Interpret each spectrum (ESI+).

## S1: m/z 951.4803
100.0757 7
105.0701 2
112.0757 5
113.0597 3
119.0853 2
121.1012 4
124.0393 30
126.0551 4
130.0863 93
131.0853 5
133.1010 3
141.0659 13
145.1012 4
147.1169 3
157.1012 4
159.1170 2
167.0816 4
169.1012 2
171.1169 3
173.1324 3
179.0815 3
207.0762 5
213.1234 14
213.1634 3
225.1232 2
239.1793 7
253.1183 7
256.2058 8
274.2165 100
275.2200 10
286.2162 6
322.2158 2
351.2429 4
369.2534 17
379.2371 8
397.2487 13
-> Fragments with one fitting formula: 141.0659 C6H9N2O2+, 124.0393 C6H6NO2+. No formula scored well. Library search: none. Retention time: 5.1 min.

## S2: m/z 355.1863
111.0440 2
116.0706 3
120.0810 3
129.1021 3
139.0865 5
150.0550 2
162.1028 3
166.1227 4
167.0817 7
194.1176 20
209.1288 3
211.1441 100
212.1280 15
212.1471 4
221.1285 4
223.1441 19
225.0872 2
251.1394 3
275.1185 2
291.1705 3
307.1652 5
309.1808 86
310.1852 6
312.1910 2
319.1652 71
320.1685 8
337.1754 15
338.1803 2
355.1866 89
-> Tentatively CC(C)CC1C(=O)N2CCCC2C2(O)OC(C(=O)O)(C(C)C)C(=O)N12 or a related isomer (C17H26N2O6, [M+H]+). (p = 0.50). Retention time: 2.5 min.
Peaks: 355.1866 C17H27N2O6+ (precursor) | 337.1754 C17H25N2O5+ (loss of H2O) | 319.1652 C17H23N2O4+ (loss of 2 H2O) | 309.1808 C16H25N2O4+ (loss of CH2O2) | 307.1652 C16H23N2O4+ (loss of CH4O2) | 223.1441 C12H19N2O2+ (loss of C5H8O4) | 221.1285 C12H17N2O2+ (loss of C5H10O4) | 212.1280 C11H18NO3+ (loss of C6H9NO3) | 211.1441 C11H19N2O2+ (loss of C6H8O4) | 194.1176 C11H16NO2+ (loss of C6H11NO4) | 167.0817 C8H11N2O2+ (loss of C9H16O4) | 166.1227 C10H16NO+ (loss of C7H11NO5) | 139.0865 C7H11N2O+
Ranked candidates for C17H26N2O6 [M+H]+: CC(C)CC1C(=O)N2CCCC2C2(O)OC(C(=O)O)(C(C)C)C(=O)N12, p=27% | not listed, p=73%

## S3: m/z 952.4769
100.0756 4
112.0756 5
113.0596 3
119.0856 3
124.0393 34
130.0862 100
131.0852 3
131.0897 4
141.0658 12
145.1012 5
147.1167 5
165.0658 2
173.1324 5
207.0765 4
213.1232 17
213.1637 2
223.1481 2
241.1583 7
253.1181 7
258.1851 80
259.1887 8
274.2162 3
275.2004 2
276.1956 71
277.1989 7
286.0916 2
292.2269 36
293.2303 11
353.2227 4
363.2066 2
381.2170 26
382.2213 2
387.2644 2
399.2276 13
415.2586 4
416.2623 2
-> Fragments with one fitting formula: 147.1167 C11H15+, 145.1012 C11H13+, 141.0658 C6H9N2O2+. No formula scored well. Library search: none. Retention time: 5.4 min.

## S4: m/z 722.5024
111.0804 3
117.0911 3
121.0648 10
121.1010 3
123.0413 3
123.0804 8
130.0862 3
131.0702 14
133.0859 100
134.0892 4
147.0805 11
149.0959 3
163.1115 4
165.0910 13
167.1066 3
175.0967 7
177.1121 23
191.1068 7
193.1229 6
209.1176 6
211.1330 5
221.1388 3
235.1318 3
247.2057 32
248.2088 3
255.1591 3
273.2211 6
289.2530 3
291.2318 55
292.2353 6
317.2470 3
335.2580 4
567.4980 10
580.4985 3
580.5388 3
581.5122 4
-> Tentatively CCCCCCCCCc1ccc(OCCOCCOCCOCCOCCOCCOCCOCCOCCOCCOCCO)cc1 or a related isomer (C37H68O12, [M+NH4]+). Class: Phenol ethers. (p = 0.53). Retention time: 7.6 min.
Peaks: 581.5122 C36H69O5+ (loss of CH3NO7) | 567.4980 C35H67O5+ (loss of C2H5NO7) | 335.2580 C21H35O3+ | 291.2318 C19H31O2+ | 273.2211 C19H29O+ | 247.2057 C17H27O+ | 211.1330 C12H19O3+ | 209.1176 C12H17O3+ | 193.1229 C12H17O2+ | 191.1068 C12H15O2+ | 177.1121 C8H17O4+ | 175.0967 C8H15O4+ | 165.0910 C10H13O2+ | 147.0805 C10H11O+ | 133.0859 C6H13O3+ | 131.0702 C6H11O3+ | 123.0804 C8H11O+ | 121.0648 C8H9O+
Ranked candidates for C37H68O12 [M+NH4]+: CCCCCCCCCc1ccc(OCCOCCOCCOCCOCCOCCOCCOCCOCCOCCOCCO)cc1, p=39% | CCCCCCC(C)(C)c1ccc(OCCOCCOCCOCCOCCOCCOCCOCCOCCOCCOCCO)cc1, p=5% | CCC(C)CCC(CC)c1ccc(OCCOCCOCCOCCOCCOCCOCCOCCOCCOCCOCCO)cc1, p=5% | CCCCCC(C)(CC)c1ccc(OCCOCCOCCOCCOCCOCCOCCOCCOCCOCCOCCO)cc1, p=4% | not listed, p=47%

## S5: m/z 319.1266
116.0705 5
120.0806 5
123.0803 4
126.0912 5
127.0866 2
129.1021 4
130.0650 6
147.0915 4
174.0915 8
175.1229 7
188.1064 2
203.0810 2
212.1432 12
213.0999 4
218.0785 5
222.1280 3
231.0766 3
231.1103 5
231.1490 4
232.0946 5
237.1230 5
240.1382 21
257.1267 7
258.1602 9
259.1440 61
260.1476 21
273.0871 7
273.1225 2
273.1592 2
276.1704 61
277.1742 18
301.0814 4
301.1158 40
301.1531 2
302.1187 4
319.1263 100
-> Composition C14H20N2NaO5+; not identified further. A better scan would help confirm this. Retention time: 2.3 min.

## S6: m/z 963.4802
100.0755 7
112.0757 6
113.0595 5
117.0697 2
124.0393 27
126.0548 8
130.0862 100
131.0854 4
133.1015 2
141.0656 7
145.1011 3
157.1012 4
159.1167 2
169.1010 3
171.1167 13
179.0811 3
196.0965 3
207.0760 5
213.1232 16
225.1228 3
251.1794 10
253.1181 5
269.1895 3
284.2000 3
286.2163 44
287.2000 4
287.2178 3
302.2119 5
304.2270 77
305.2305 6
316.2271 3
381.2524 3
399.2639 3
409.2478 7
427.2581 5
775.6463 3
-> Fragments with one fitting formula: 171.1167 C13H15+, 141.0656 C6H9N2O2+, 124.0393 C6H6NO2+. No formula scored well. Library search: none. Retention time: 5.9 min.

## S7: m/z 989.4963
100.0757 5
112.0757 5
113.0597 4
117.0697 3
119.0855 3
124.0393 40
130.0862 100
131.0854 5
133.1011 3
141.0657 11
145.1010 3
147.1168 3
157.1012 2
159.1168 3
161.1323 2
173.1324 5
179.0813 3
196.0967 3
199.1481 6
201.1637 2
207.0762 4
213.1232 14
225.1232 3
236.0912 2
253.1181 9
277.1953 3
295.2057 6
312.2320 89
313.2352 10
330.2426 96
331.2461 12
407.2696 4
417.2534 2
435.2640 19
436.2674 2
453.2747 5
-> Fragments with one fitting formula: 141.0657 C6H9N2O2+, 112.0757 C6H10NO+. No formula scored well. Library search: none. Retention time: 6.3 min.

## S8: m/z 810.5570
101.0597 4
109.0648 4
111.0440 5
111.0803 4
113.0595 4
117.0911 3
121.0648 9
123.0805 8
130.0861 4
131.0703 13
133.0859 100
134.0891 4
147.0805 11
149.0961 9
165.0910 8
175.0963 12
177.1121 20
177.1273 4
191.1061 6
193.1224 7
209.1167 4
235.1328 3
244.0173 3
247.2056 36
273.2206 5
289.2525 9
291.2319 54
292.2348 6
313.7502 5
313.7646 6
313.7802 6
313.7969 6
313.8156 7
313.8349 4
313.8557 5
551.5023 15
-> Tentatively CCCCCCCCCc1ccc(OCCOCCOCCOCCOCCOCCOCCOCCOCCOCCOCCOCCOCCO)cc1 or a related isomer (C41H76O14, [M+NH4]+). Class: Phenol ethers. (p = 0.52). Retention time: 7.6 min.
Peaks: 551.5023 C35H67O4+ | 291.2319 C19H31O2+ | 289.2525 C20H33O+ | 273.2206 C19H29O+ | 247.2056 C17H27O+ | 193.1224 C12H17O2+ | 191.1061 C12H15O2+ | 177.1121 C8H17O4+ | 175.0963 C8H15O4+ | 165.0910 C10H13O2+ | 149.0961 C10H13O+ | 147.0805 C10H11O+ | 133.0859 C6H13O3+ | 131.0703 C6H11O3+ | 123.0805 C8H11O+ | 121.0648 C8H9O+ | 113.0595 C6H9O2+ | 111.0440 C6H7O2+ | 109.0648 C7H9O+
Ranked candidates for C41H76O14 [M+NH4]+: CCCCCCCCCc1ccc(OCCOCCOCCOCCOCCOCCOCCOCCOCCOCCOCCOCCOCCO)cc1, p=38% | CCC(C)CCC(CC)c1ccc(OCCOCCOCCOCCOCCOCCOCCOCCOCCOCCOCCOCCOCCO)cc1, p=6% | CCCCCCC(C)(C)c1ccc(OCCOCCOCCOCCOCCOCCOCCOCCOCCOCCOCCOCCOCCO)cc1, p=5% | CCCCCC(C)(CC)c1ccc(OCCOCCOCCOCCOCCOCCOCCOCCOCCOCCOCCOCCOCCO)cc1, p=4% | not listed, p=47%

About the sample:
Organism or sample type: Streptomyces sp.
Mass spectrometer: Q Exactive
Preparation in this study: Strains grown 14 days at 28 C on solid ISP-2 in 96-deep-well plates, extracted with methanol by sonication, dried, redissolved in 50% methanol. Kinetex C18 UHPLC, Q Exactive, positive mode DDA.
Extract: methanol
Method: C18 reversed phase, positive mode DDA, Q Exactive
Time: 14 days
Material: culture extract
Medium: ISP-2 agar
Project: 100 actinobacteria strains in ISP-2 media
Tags: Streptomyces, Natural Products, Actinobacteria
